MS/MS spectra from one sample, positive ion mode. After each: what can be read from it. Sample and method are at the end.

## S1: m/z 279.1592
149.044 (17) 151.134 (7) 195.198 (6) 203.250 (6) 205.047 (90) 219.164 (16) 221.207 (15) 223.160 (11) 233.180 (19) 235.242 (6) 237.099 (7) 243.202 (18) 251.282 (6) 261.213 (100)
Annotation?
Ion formula C16H23O4+; adduct and structure open. This scan alone may not settle the call. Much of the strong signal is not assigned to this ion. tR 9.6 min.

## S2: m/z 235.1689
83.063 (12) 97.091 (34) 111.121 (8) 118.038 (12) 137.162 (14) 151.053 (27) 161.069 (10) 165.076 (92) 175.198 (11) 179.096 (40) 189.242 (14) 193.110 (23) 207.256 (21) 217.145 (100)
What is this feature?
Ion formula C15H23O2+; adduct and structure open. This scan alone may not settle the call. Much of the strong signal is not assigned to this ion. tR 11.8 min.

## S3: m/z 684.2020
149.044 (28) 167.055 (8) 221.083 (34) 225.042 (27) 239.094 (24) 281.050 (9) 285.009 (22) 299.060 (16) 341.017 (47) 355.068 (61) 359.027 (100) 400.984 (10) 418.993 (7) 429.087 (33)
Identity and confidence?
Reads as siloxane background ion. tR 11.5 min.

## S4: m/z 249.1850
109.106 (8) 118.110 (10) 132.112 (30) 135.104 (7) 149.073 (9) 163.178 (12) 175.148 (8)(C13H19+) 177.172 (6) 179.119 (29) 189.181 (6) 191.137 (11) 193.194 (7)(C14H25+) 203.153 (9) 231.173 (100)(C16H23O+)
Annotation?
Ion C16H25O2+, likely [M+H]+ of C16H24O2; structure open. tR 9.7 min.
Structure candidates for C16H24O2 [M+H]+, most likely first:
  20% 2,4,6-tri(propan-2-yl)benzoic acid, CC(C)c1cc(C(C)C)c(C(=O)O)c(C(C)C)c1
  8% CC1(C)C(=O)CCC2C1CCC1(C)C(=O)CCC21
  72% not listed

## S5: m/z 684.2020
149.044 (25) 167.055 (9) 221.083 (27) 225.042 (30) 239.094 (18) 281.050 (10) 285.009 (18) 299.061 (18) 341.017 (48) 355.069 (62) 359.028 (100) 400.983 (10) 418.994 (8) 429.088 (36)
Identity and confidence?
Reads as siloxane background ion. tR 10.4 min.

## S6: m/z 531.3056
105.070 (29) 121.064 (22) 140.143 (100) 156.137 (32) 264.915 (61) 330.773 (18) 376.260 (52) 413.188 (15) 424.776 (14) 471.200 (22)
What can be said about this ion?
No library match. Formula: undetermined. Small ions: 140.143 C9H18N+, 105.070 C8H9+. tR 9.0 min.

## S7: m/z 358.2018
135.080 (6)(C9H11O+) 161.095 (19)(C11H13O+) 191.106 (100)(C12H15O2+) 281.151 (3) 282.130 (3) 302.185 (47)(C19H26O3+•)
What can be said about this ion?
[M+NH4]+ of C21H24O4; best candidate, uncertain: Bisphenol A diglycidyl ether, CC(C)(c1ccc(OCC2CO2)cc1)c1ccc(OCC2CO2)cc1. Likely class: Benzene and substituted derivatives. tR 9.1 min.
Structure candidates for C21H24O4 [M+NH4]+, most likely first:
  58% Bisphenol A diglycidyl ether, CC(C)(c1ccc(OCC2CO2)cc1)c1ccc(OCC2CO2)cc1
  3% CC(C)(c1ccc(OCC2CO2)cc1)c1ccc(OC2COC2)cc1
  39% not listed

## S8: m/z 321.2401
109.101 (4)(C8H13+) 123.080 (2)(C8H11O+) 123.116 (2)(C9H15+) 149.059 (2) 149.132 (2)(C11H17+) 151.072 (7)(C7H12NaO2+) 221.150 (24)(C12H22NaO2+) 233.150 (2)(C13H22NaO2+) 239.160 (3)(C12H24NaO3+) 245.150 (5) 251.160 (25)(C13H24NaO3+) 303.194 (2) 303.229 (4)(C18H32NaO2+) 321.239 (100)(C18H34NaO3+ precursor)
Which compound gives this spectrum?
Ion formula probably C18H34NaO3+. This spectrum alone may not be enough to confirm it. tR 10.5 min.

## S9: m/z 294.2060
157.062 (3) 161.096 (16)(C11H13O+) 165.214 (2) 175.110 (5) 203.106 (40) 221.117 (100)(C13H17O3+) 242.064 (2) 244.838 (3) 275.921 (3) 276.154 (4) 276.194 (4)(C17H26NO2+) 276.230 (3) 277.217 (7) 294.205 (20)(C17H28NO3+ precursor)
What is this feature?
Ion C17H28NO3+, likely [M+NH4]+ of C17H24O3; structure open. tR 11.8 min.

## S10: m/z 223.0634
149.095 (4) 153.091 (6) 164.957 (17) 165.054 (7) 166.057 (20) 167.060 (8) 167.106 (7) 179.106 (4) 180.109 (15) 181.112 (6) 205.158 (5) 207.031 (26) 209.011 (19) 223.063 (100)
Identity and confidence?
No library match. Formula: undetermined. tR 11.6 min.

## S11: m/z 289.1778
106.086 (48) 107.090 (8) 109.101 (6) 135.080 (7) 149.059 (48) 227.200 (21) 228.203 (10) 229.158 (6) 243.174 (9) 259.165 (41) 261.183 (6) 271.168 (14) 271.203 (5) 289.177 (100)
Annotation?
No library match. Formula: undetermined. Neutral losses: H2O to 271.168, CO to 261.183, CH2O2 to 243.174, C2H4O2 to 229.158. Small ions: 109.101 C8H13+. tR 9.6 min.

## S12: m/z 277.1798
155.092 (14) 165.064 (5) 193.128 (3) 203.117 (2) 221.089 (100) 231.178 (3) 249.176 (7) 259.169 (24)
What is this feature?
Ion formula probably C17H25O3+. This ion alone may not settle the call. Much of the strong signal is not assigned to this ion. tR 10.3 min.

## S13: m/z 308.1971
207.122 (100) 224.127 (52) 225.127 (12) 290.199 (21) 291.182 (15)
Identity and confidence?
Ion formula probably C16H26N3O3+. This scan alone may not settle the call. Much of the strong signal is not assigned to this ion. tR 9.9 min.

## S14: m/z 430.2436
98.984 (3) 105.070 (3) 115.039 (3) 123.117 (19)(C9H15+) 149.044 (3) 159.065 (5)(C7H11O4+) 176.091 (6)(C7H14NO4+) 216.122 (100)(C10H18NO4+) 242.138 (4)(C12H20NO4+) 342.018 (5) 359.028 (3) 360.028 (10) 430.240 (26)(C21H36NO8+ precursor)
What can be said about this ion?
[M+H]+ of C21H35NO8; best candidate, uncertain: COC(=O)CCC(=O)OCCN1C(C)(C)CC(OC(=O)CCC(=O)OC)CC1(C)C. tR 8.6 min.
Structure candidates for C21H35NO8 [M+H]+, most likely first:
  68% COC(=O)CCC(=O)OCCN1C(C)(C)CC(OC(=O)CCC(=O)OC)CC1(C)C
  3% CC1(C)CC(OC(=O)CCCC(=O)O)CC(C)(C)N1CCOC(=O)CCCC(=O)O (in silico)
  29% not listed

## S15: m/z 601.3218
101.059 (17)(C5H9O2+) 102.091 (69) 103.094 (16) 111.044 (51)(C6H7O2+) 123.116 (13)(C9H15+) 129.054 (57)(C6H9O3+) 183.101 (38)(C10H15O3+) 201.111 (100)(C10H17O4+) 216.122 (36) 217.125 (16) 255.158 (19)(C14H23O4+) 298.200 (13) 299.203 (13) 386.271 (20)
What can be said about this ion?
Likely (AA-BD)3 cyclic, O=C1CCCCC(=O)OCCCCOC(=O)CCCCC(=O)OCCCCOC(=O)CCCCC(=O)OCCCCO1 or a close isomer (C30H48O12, [M+H]+). tR 9.1 min.
Structure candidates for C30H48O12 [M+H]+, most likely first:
  17% (AA-BD)3 cyclic, O=C1CCCCC(=O)OCCCCOC(=O)CCCCC(=O)OCCCCOC(=O)CCCCC(=O)OCCCCO1
  83% not listed

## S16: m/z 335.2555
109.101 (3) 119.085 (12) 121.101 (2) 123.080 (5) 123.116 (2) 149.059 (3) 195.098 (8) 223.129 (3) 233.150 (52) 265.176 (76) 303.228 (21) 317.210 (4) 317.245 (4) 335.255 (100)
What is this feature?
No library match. Candidate ion formulas, none certain: C19H36NaO3+ 0.08. Neutral losses: CH4O to 303.228. Small ions: 119.085 C9H11+. tR 11.9 min.

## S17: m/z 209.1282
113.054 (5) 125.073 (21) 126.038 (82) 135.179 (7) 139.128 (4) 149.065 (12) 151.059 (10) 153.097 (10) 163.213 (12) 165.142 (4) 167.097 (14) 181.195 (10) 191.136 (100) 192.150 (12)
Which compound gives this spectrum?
Ion formula C11H17N2O2+; adduct and structure open. This scan alone may not settle the call. Much of the strong signal is not assigned to this ion. tR 8.1 min.

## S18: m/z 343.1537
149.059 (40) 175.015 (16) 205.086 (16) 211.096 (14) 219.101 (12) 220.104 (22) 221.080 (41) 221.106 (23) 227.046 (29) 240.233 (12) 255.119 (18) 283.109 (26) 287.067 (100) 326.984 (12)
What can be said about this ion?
Likely calcium adduct ion: CaC14H27N2O5+. tR 11.9 min.

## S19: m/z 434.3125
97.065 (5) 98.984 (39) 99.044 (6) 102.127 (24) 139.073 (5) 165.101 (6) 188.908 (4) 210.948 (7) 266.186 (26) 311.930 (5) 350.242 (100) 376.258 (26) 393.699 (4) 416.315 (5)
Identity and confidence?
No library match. Formula: undetermined. Small ions: 102.127 C6H16N+, 99.044 C5H7O2+. tR 10.7 min.

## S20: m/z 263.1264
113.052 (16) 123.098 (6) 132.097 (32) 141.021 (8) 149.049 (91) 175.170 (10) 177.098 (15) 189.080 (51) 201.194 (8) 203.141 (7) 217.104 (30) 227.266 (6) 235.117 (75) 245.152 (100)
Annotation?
Ion formula C15H19O4+; adduct and structure open. This scan alone may not settle the call. Much of the strong signal is not assigned to this ion. tR 7.0 min.

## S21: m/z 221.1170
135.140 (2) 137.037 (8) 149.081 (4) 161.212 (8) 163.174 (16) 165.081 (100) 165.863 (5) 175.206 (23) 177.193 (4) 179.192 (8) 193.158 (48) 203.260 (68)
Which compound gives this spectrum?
Ion formula C13H17O3+; adduct and structure open. This scan alone may not settle the call. Much of the strong signal is not assigned to this ion. tR 10.3 min.

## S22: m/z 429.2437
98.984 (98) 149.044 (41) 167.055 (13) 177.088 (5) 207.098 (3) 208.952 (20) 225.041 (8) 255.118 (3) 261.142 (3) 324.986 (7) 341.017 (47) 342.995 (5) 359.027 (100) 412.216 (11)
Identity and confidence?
Reads as siloxane background ion. tR 9.0 min.

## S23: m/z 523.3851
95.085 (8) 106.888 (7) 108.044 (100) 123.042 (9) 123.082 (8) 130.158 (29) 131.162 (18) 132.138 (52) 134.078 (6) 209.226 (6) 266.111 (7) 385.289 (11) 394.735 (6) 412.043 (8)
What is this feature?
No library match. Formula: undetermined. Small ions: 132.138 C7H18NO+, 130.158 C8H20N+, 95.085 C7H11+. tR 10.1 min.

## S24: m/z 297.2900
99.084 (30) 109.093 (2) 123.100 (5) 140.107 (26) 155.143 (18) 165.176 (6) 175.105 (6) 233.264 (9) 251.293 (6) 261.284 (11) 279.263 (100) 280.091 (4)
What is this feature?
Ion formula probably C18H37N2O+. This scan alone may not settle the call. Much of the strong signal is not assigned to this ion. tR 10.4 min.

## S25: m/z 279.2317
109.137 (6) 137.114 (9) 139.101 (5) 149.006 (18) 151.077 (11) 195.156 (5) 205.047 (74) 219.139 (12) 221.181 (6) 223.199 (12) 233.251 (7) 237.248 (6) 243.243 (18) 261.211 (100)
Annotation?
Ion formula C18H31O2+; adduct and structure open. This scan alone may not settle the call. Much of the strong signal is not assigned to this ion. tR 10.7 min.

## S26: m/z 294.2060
95.086 (8)(C7H11+) 121.101 (9)(C9H13+) 123.081 (14)(C8H11O+) 140.143 (11)(C9H18N+) 149.059 (11)(C9H9O2+) 164.106 (10)(C10H14NO+) 193.079 (8) 220.132 (14)(C13H18NO2+) 238.143 (10)(C13H20NO3+) 276.159 (18) 276.194 (19)(C17H26NO2+) 276.231 (20) 277.216 (26) 294.206 (100)(C17H28NO3+ precursor)
Best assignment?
Ion C17H28NO3+, likely [M+H]+ of C17H27NO3; structure open. tR 10.8 min.

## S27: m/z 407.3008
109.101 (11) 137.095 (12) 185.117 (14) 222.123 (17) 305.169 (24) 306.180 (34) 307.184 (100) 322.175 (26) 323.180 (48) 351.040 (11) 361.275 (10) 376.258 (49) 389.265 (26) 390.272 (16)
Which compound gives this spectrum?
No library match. Formula: undetermined. Neutral losses: NH3 to 390.272, CH5N to 376.258. Small ions: 109.101 C8H13+. tR 9.3 min.

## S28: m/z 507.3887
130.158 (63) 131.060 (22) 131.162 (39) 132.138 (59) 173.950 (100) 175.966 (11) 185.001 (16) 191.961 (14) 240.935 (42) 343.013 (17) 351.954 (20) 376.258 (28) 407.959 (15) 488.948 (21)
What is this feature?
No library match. Formula: undetermined. Small ions: 132.138 C7H18NO+, 131.060 C8H7N2+, 130.158 C8H20N+. tR 7.5 min.

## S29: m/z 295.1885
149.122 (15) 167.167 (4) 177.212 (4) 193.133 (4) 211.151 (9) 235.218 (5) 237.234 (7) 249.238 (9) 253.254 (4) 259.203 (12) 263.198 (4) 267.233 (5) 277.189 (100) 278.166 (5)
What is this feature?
Ion formula C17H27O4+; adduct and structure open. This scan alone may not settle the call. Much of the strong signal is not assigned to this ion. tR 7.0 min.

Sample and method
Organism: Homo sapiens
Acquired on: LTQ Orbitrap Velos
Preparation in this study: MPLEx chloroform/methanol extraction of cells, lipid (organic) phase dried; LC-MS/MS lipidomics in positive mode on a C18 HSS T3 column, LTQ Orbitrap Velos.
Treatment: mock infection (control)
Material: primary lung fibroblasts
Time: 12 h
Method: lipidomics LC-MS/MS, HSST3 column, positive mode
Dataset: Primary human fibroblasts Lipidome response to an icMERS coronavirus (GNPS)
